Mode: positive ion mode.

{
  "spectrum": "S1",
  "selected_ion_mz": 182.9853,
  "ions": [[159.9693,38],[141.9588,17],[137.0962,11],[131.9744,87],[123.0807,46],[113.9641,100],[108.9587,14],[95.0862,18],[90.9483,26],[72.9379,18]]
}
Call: Likely inorganic or metal-containing ion. It comes off at 302 s.

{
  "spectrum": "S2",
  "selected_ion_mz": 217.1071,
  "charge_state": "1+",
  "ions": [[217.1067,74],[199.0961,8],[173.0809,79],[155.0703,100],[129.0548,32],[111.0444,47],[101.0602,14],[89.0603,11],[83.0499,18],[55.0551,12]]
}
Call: Tentatively Lactone G (AA-DEG), O=C1CCCCC(=O)OCCOCCO1 or a related isomer (C10H16O5, [M+H]+). It comes off at 293 s.
Peak formulas, by exact mass: 55.0551: C4H7+; 83.0499: C5H7O+; 89.0603: C4H9O2+; 101.0602: C5H9O2+; 111.0444: C6H7O2+; 129.0548: C6H9O3+ (C4H8O2 lost); 155.0703: C8H11O3+ (C2H6O2 lost); 173.0809: C8H13O4+ (C2H4O lost); 199.0961: C10H15O4+ (H2O lost); 217.1067: precursor
Chance of each structure for C10H16O5 [M+H]+: Lactone G (AA-DEG), O=C1CCCCC(=O)OCCOCCO1: 36%; something else: 64%

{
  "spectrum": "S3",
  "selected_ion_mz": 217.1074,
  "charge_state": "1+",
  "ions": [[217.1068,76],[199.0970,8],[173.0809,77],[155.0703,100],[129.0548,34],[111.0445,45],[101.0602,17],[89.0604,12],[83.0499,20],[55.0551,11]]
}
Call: Tentatively Lactone G (AA-DEG), O=C1CCCCC(=O)OCCOCCO1 or a related isomer (C10H16O5, [M+H]+). It comes off at 303 s.
Peak formulas, by exact mass: 55.0551: C4H7+; 83.0499: C5H7O+; 89.0604: C4H9O2+; 101.0602: C5H9O2+; 111.0445: C6H7O2+; 129.0548: C6H9O3+ (C4H8O2 lost); 155.0703: C8H11O3+ (C2H6O2 lost); 173.0809: C8H13O4+ (C2H4O lost); 199.0970: C10H15O4+ (H2O lost); 217.1068: precursor
Chance of each structure for C10H16O5 [M+H]+: Lactone G (AA-DEG), O=C1CCCCC(=O)OCCOCCO1: 36%; something else: 64%

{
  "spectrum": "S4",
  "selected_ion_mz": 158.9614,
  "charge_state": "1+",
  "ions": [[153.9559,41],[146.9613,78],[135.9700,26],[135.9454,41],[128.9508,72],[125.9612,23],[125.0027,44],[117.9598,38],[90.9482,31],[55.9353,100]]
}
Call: Likely inorganic or metal-containing ion. It comes off at 293 s.

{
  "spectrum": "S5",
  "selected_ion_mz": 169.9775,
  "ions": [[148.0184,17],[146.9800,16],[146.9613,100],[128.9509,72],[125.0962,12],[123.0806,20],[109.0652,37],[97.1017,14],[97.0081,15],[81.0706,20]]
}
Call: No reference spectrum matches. No confident formula. It comes off at 295 s.

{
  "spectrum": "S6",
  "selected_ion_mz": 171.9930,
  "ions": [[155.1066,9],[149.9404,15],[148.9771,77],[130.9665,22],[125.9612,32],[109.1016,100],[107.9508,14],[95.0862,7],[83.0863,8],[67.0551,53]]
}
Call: Reads as iron adduct ion (FeC4H8N2O2+). A better scan would help confirm this. It comes off at 296 s.

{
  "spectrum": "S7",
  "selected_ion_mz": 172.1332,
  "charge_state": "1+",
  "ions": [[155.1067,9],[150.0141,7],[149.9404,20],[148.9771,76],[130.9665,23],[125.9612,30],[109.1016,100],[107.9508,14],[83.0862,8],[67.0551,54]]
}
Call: Likely formula C9H14O2 ([M+NH4]+, ion C9H18NO2+). Much of the strong signal is not assigned to this ion. It comes off at 294 s.

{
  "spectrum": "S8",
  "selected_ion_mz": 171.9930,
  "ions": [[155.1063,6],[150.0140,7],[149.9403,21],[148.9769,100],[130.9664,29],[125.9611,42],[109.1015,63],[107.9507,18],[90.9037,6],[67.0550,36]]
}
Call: Reads as iron adduct ion (FeC4H8N2O2+). It comes off at 286 s.

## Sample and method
Acquired on: Q Exactive
Sample: method: Pos mode, MS2; run type: blank
Dataset: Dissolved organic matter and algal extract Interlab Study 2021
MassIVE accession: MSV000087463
